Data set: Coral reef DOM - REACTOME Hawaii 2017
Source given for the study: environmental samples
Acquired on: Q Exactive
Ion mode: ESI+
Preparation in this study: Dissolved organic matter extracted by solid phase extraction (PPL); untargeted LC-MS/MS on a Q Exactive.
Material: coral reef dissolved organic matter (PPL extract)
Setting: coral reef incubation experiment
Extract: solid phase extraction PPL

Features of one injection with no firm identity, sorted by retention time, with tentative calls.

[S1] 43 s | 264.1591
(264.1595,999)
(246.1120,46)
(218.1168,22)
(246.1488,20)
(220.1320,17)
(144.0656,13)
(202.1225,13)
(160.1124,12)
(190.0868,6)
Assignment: Low-mass fragments fit 160.1124 C11H14N+, 144.0656 C6H10NO3+. Formula: undetermined. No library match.

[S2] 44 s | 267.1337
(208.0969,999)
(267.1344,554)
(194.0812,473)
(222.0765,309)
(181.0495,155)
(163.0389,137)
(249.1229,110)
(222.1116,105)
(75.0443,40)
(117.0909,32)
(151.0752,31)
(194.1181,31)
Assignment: Reads as calcium adduct ion (CaC7H23N4O4+). Confidence 0.64.

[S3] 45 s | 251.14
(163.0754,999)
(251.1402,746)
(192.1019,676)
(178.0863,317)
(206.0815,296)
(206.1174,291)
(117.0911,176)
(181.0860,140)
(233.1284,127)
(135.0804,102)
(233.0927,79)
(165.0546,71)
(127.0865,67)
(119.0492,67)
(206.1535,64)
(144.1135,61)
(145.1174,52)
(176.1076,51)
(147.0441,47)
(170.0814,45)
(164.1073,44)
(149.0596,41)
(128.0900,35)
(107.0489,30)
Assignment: Low-mass fragments fit 117.0911 C6H13O2+. Formula: undetermined. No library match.

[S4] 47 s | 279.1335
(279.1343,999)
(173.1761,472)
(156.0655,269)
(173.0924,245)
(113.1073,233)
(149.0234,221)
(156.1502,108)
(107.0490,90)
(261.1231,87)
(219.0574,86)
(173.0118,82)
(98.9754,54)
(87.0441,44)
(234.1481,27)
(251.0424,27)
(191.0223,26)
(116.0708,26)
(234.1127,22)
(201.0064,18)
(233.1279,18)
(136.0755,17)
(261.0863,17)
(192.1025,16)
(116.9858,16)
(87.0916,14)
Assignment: Low-mass fragments fit 173.0924 C7H13N2O3+, 116.0708 C5H10NO2+, 113.1073 C6H13N2+, 87.0441 C4H7O2+. Formula: undetermined. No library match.

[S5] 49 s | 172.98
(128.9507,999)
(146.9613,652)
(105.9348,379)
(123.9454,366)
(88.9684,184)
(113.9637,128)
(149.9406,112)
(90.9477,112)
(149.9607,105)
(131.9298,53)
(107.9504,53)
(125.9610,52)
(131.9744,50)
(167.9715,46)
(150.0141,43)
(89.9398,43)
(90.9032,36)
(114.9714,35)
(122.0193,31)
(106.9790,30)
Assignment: Reads as inorganic or metal-containing ion. Confidence 0.80.

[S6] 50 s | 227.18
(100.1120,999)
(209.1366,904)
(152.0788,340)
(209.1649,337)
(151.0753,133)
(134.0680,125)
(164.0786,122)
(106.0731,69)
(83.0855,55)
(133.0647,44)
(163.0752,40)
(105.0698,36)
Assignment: Low-mass fragments fit 83.0855 C6H11+. Formula: undetermined. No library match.

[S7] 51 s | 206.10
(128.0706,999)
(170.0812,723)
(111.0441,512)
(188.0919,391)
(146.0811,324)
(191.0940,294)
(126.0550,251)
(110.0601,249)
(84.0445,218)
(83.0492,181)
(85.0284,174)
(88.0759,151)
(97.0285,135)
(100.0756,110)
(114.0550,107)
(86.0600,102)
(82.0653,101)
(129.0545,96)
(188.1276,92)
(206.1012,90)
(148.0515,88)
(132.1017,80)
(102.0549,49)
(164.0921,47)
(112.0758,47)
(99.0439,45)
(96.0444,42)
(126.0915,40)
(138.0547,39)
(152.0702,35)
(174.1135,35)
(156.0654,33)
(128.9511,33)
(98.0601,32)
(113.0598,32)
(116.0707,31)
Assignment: Low-mass fragments fit 82.0653 C5H8N+. Formula: undetermined. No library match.

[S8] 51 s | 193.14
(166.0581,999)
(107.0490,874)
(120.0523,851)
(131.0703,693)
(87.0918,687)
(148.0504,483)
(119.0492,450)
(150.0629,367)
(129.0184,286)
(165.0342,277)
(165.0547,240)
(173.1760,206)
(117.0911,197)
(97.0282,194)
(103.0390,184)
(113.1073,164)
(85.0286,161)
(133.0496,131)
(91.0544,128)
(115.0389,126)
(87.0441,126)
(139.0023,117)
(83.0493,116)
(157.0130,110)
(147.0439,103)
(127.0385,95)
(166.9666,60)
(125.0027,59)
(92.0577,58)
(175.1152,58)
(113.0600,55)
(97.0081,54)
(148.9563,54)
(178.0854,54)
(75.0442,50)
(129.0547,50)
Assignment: Formula: undetermined. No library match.

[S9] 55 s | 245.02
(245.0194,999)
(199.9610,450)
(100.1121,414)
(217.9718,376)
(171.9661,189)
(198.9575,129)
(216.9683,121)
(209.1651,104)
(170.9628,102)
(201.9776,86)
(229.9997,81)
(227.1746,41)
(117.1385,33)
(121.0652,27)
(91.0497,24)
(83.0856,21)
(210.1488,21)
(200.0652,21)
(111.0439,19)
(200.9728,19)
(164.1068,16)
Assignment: Low-mass fragments fit 121.0652 C8H9O+. Formula: undetermined. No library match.

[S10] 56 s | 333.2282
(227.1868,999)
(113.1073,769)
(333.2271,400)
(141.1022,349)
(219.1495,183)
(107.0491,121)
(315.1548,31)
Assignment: Low-mass fragments fit 113.1073 C6H13N2+. Formula: undetermined. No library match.

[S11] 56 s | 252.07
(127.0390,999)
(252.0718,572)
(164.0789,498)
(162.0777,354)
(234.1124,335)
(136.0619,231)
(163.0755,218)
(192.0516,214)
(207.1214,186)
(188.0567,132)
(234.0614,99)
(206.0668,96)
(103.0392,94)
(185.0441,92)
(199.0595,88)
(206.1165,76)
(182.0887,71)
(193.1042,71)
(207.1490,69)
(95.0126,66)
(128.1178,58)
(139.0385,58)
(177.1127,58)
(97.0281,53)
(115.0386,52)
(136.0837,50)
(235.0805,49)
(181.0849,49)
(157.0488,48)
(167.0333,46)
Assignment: Low-mass fragments fit 136.0619 C5H6N5+, 127.0390 C6H7O3+, 115.0386 C5H7O3+, 103.0392 C4H7O3+, 95.0126 C5H3O2+. Formula: undetermined. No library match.

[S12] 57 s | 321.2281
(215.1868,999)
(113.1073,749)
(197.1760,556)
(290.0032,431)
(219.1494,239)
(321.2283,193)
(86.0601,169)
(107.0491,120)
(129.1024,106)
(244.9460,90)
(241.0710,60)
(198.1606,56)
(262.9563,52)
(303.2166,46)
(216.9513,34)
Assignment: Low-mass fragments fit 129.1024 C6H13N2O+, 113.1073 C6H13N2+, 86.0601 C4H8NO+. Formula: undetermined. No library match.

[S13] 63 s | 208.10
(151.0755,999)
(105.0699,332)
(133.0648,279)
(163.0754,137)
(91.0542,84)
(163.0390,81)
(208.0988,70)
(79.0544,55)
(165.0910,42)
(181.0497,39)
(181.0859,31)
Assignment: Formula: undetermined. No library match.

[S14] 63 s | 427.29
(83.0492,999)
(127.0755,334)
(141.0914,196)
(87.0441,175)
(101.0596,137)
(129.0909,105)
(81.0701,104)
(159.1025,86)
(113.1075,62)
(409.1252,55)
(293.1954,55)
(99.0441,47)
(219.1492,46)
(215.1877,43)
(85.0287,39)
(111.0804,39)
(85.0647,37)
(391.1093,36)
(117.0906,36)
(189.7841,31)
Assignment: Low-mass fragments fit 159.1025 C8H15O3+, 141.0914 C8H13O2+, 127.0755 C7H11O2+, 113.1075 C6H13N2+, 87.0441 C4H7O2+, 83.0492 C5H7O+, 81.0701 C6H9+. Formula: undetermined. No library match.

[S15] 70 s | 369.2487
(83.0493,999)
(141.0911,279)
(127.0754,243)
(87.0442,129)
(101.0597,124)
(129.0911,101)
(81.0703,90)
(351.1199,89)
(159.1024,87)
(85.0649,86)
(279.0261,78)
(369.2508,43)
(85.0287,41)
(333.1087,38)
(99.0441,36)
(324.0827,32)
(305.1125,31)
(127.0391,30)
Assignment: Low-mass fragments fit 159.1024 C8H15O3+, 141.0911 C8H13O2+, 129.0911 C7H13O2+, 127.0754 C7H11O2+, 101.0597 C5H9O2+, 87.0442 C4H7O2+, 85.0649 C5H9O+, 83.0493 C5H7O+, 81.0703 C6H9+. Formula: undetermined. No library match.
